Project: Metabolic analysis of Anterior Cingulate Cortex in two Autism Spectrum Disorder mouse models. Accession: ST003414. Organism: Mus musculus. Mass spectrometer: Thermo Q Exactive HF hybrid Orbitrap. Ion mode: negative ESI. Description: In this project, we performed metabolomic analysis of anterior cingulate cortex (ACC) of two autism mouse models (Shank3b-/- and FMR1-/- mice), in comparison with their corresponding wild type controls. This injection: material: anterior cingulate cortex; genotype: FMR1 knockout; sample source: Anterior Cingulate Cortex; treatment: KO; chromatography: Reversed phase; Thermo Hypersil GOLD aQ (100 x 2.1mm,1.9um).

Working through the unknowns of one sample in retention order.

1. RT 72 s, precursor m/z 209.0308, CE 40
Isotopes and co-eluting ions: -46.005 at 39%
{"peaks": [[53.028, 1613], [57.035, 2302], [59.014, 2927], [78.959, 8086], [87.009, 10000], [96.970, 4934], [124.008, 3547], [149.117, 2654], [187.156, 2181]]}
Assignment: The ion is C6H9O8-. Some main peaks are unassigned, so the spectrum may be mixed.

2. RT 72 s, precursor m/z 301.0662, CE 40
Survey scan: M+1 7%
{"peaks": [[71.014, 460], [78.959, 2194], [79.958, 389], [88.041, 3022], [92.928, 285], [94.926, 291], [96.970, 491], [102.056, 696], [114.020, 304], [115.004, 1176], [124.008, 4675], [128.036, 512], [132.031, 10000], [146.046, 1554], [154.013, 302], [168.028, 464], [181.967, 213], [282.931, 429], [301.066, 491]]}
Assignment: Unknown.

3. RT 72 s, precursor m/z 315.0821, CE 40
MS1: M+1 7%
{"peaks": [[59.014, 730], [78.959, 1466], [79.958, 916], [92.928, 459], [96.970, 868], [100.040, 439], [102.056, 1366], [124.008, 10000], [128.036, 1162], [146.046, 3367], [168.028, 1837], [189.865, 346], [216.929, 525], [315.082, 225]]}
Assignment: No annotation.
